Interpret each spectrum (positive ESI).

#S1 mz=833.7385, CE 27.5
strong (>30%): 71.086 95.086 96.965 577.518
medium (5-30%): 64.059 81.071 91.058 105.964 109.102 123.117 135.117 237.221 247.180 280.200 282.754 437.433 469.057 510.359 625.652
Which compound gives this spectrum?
Small ions: 109.102 C8H13+, 95.086 C7H11+, 81.071 C6H9+, 71.086 C5H11+. No formula scored well. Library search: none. tR 22.7 min.

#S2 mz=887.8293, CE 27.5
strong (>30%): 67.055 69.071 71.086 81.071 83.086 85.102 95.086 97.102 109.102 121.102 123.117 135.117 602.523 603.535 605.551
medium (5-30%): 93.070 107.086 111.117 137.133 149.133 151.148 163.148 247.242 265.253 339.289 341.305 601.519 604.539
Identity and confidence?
Tentative composition C57H108NO5+. tR 22.8 min.

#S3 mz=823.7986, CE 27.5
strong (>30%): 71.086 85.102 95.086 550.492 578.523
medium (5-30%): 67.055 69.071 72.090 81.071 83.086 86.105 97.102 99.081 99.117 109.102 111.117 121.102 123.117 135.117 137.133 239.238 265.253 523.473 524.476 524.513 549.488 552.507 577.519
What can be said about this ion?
Small ions: 137.133 C10H17+, 111.117 C8H15+, 109.102 C8H13+, 99.117 C7H15+, 99.081 C6H11O+, 97.102 C7H13+, 95.086 C7H11+, 85.102 C6H13+, 83.086 C6H11+, 81.071 C6H9+, 71.086 C5H11+, 69.071 C5H9+, 67.055 C5H7+. No formula scored well. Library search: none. tR 22.8 min.

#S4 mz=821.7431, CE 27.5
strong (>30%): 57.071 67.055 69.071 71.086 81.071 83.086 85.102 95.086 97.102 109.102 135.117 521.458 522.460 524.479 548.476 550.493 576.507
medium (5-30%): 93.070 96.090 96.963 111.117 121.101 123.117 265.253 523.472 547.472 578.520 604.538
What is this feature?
Tentative composition C51H98NO6+. tR 22.9 min.

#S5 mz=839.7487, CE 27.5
strong (>30%): 71.086 [C5H11+] 81.071 [C6H9+] 83.086 [C6H11+] 85.102 [C6H13+] 95.086 [C7H11+] 109.102 [C8H13+] 538.492 552.508 565.520 566.523 839.747 [C53H100NaO5+ (precursor)]
medium (5-30%): 67.055 [C5H7+] 69.071 [C5H9+] 72.090 86.105 96.089 97.102 [C7H13+] 99.117 [C7H15+] 110.105 111.117 [C8H15+] 123.117 137.133 [C10H17+] 239.237 537.489 551.504 579.535 [C35H72NaO4+] 580.539 594.555
What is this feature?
Ion formula C53H100NaO5+; adduct and structure open. Likely class: Glycerolipids. This ion alone may not settle the call. The spectrum may be mixed. tR 22.9 min.

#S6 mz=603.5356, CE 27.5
strong (>30%): 57.071 [C4H9+] 67.055 [C5H7+] 69.071 [C5H9+] 71.086 [C5H11+] 81.071 [C6H9+] 83.086 [C6H11+] 95.086 [C7H11+] 97.102 [C7H13+] 109.102 [C8H13+] 121.102 123.117 603.536 [C39H71O4+ (precursor)]
medium (5-30%): 55.055 [C4H7+] 79.055 [C6H7+] 85.102 [C6H13+] 93.070 [C7H9+] 107.086 [C8H11+] 111.117 [C8H15+] 133.101 [C10H13+] 135.117 137.133 [C10H17+] 149.133 [C11H17+] 151.148 [C11H19+] 161.133 [C12H17+] 163.148 [C12H19+] 247.242 [C18H31+] 263.237 [C18H31O+] 265.253 [C18H33O+]
Which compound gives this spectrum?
Tentative composition C39H71O4+. tR 23.0 min.

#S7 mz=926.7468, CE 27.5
strong (>30%): 858.761
medium (5-30%): 71.086 [C5H11+] 81.071 [C6H9+] 85.102 [C6H13+] 95.086 [C7H11+] 552.508 574.490 580.539 601.518 602.521
weak (<5%): 67.055 69.071 83.086 [C6H11+] 90.092 90.977 97.102 109.102 [C8H13+] 121.102 123.117 551.504 573.487 579.535 627.531 841.763 857.759
What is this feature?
Tentative composition C57H100NO8+. The call may need more than this one scan. tR 23.2 min.

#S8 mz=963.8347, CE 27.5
strong (>30%): 963.836 [C61H112NaO6+ (precursor)]
medium (5-30%): 81.070 [C6H9+] 83.086 [C6H11+] 95.086 [C7H11+] 107.093 603.535 625.517 [C39H70NaO4+] 631.567 653.548 659.598 681.580
weak (<5%): 67.055 [C5H7+] 69.070 [C5H9+] 71.086 [C5H11+] 97.102 [C7H13+] 107.086 [C8H11+] 109.102 [C8H13+] 111.117 [C8H15+] 121.102 123.117 135.117 137.133 [C10H17+] 149.133 [C11H17+] 247.242 265.253 [C18H33O+] 321.316 634.584 895.773
Best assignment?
Ion formula C61H112NaO6+; adduct and structure open. tR 23.2 min.

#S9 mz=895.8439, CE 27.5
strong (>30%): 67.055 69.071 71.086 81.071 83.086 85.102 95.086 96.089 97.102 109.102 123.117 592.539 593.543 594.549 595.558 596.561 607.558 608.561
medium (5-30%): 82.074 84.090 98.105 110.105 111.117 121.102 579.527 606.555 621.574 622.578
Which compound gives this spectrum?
Small ions: 111.117 C8H15+, 109.102 C8H13+, 97.102 C7H13+, 95.086 C7H11+, 85.102 C6H13+, 83.086 C6H11+, 81.071 C6H9+, 71.086 C5H11+, 69.071 C5H9+, 67.055 C5H7+. No formula scored well. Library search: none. tR 23.5 min.

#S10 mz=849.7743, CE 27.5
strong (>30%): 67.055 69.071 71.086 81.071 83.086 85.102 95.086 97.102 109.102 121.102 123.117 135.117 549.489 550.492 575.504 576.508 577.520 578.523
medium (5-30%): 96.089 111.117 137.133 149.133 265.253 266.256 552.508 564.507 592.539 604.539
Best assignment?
Tentative composition C53H102NO6+. tR 23.5 min.

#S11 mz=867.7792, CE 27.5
strong (>30%): 71.086 [C5H11+] 95.086 [C7H11+] 566.523 580.539 594.555 867.779 [C55H104NaO5+ (precursor)]
medium (5-30%): 67.055 [C5H7+] 69.070 [C5H9+] 81.070 [C6H9+] 83.086 [C6H11+] 85.101 [C6H13+] 97.101 [C7H13+] 109.102 [C8H13+] 111.117 [C8H15+] 123.117 137.133 [C10H17+] 552.508 565.520 579.536 593.551 608.569
weak (<5%): 86.105 96.089 99.117 [C7H15+] 125.133 [C9H17+] 239.237 [C16H31O+] 267.268 [C18H35O+] 551.504
Annotation?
Tentative composition C55H104NaO5+. This ion alone may not settle the call. The spectrum may be mixed. tR 24.0 min.

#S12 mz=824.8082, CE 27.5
strong (>30%): 71.086 [C5H11+] 85.102 [C6H13+] 95.086 [C7H11+] 551.504
medium (5-30%): 67.055 [C5H7+] 69.071 [C5H9+] 81.071 [C6H9+] 83.086 [C6H11+] 97.102 [C7H13+] 99.117 [C7H15+] 109.102 [C8H13+] 111.117 [C8H15+] 123.117 137.133 [C10H17+] 239.237 [C16H31O+] 523.473 551.541 [C36H71O3+] 579.534
weak (<5%): 99.081 [C6H11O+] 113.133 125.133 151.148 211.206 257.248 299.295 313.274 537.489 565.557
Annotation?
Tentative composition C52H106NO5+. The spectrum may be mixed. tR 24.0 min.

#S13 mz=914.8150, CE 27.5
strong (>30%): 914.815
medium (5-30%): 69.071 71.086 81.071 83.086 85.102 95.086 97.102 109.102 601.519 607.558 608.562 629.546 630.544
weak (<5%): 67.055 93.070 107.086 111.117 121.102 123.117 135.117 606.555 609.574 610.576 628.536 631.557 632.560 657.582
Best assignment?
Small ions: 111.117 C8H15+, 109.102 C8H13+, 107.086 C8H11+, 97.102 C7H13+, 95.086 C7H11+, 93.070 C7H9+, 85.102 C6H13+, 83.086 C6H11+, 81.071 C6H9+, 71.086 C5H11+, 69.071 C5H9+, 67.055 C5H7+. No formula scored well. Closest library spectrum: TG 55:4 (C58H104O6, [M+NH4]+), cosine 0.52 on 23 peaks; too weak to name it. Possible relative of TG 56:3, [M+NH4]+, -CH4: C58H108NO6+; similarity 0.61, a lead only. tR 24.1 min.

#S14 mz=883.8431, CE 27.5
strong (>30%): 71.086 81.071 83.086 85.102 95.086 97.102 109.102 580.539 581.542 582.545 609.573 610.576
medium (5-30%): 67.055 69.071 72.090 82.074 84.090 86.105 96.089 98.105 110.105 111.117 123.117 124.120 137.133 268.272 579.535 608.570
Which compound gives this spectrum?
Small ions: 137.133 C10H17+, 111.117 C8H15+, 109.102 C8H13+, 97.102 C7H13+, 95.086 C7H11+, 85.102 C6H13+, 83.086 C6H11+, 81.071 C6H9+, 71.086 C5H11+, 69.071 C5H9+, 67.055 C5H7+. No formula scored well. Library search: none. tR 24.2 min.

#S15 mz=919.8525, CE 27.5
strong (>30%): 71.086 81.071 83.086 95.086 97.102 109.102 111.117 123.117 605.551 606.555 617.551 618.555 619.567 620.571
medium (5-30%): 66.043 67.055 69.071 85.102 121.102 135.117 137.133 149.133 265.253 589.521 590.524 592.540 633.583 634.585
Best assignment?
Tentative composition C58H112NO6+. tR 24.4 min.

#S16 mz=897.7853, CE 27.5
strong (>30%): 897.790 [C56H106NaO6+ (precursor)]
medium (5-30%): 71.086 [C5H11+] 81.071 [C6H9+] 83.086 [C6H11+] 85.102 [C6H13+] 95.086 [C7H11+] 97.102 [C7H13+] 109.102 [C8H13+] 123.117 591.535 595.558 596.561 607.567 613.517 629.548
weak (<5%): 67.055 [C5H7+] 69.071 [C5H9+] 96.089 111.117 [C8H15+] 137.133 [C10H17+] 151.148 [C11H19+] 585.487 [C36H66NaO4+] 594.554 608.568 609.573 610.576 619.566 [C38H76NaO4+] 641.550 [C40H74NaO4+]
What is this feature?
Tentative composition C56H106NaO6+. Likely class: Glycerolipids. tR 24.4 min.

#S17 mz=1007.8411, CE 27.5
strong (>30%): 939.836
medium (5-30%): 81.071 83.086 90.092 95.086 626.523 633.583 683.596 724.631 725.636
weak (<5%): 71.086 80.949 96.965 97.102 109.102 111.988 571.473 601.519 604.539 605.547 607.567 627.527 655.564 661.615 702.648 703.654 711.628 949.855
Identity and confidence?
Ion formula C63H116KO6+; adduct and structure open. This ion alone may not settle the call. tR 24.6 min.

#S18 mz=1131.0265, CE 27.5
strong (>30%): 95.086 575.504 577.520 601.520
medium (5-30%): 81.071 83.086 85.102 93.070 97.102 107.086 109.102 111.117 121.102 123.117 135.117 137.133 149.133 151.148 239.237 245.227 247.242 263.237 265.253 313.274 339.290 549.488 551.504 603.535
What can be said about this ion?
Small ions: 151.148 C11H19+, 149.133 C11H17+, 137.133 C10H17+, 111.117 C8H15+, 109.102 C8H13+, 107.086 C8H11+, 97.102 C7H13+, 95.086 C7H11+, 93.070 C7H9+, 85.102 C6H13+, 83.086 C6H11+, 81.071 C6H9+. No formula scored well. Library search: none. tR 24.8 min.

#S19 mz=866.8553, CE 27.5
strong (>30%): 71.086 [C5H11+] 85.102 [C6H13+]
medium (5-30%): 67.055 [C5H7+] 69.071 [C5H9+] 81.071 [C6H9+] 83.086 [C6H11+] 95.086 [C7H11+] 97.102 [C7H13+] 99.081 [C6H11O+] 99.117 [C7H15+] 109.102 [C8H13+] 113.133 [C8H17+] 123.117 262.253 [C18H32N+] 264.269 [C18H34N+] 551.504 565.516 565.555 579.535 593.546 593.585
weak (<5%): 111.117 [C8H15+] 127.148 [C9H19+] 137.133 141.164 239.237 [C16H31O+] 523.473 621.618
What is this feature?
Tentative composition C55H112NO5+. tR 25.5 min.

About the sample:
Organism: Homo sapiens
Acquired on: Thermo Q Exactive Orbitrap
Study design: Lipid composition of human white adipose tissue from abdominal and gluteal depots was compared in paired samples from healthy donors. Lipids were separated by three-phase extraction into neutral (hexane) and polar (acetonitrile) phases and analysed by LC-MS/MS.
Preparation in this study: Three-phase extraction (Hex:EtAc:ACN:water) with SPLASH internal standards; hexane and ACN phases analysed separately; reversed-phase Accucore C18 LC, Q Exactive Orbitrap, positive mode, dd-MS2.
Run details: clinical group: healthy; material: adipose tissue; extract: hexane phase (neutral lipids); chromatography: Reversed phase; Thermo Accucore C18 (150 x 2.1mm,2.6um)
Dataset: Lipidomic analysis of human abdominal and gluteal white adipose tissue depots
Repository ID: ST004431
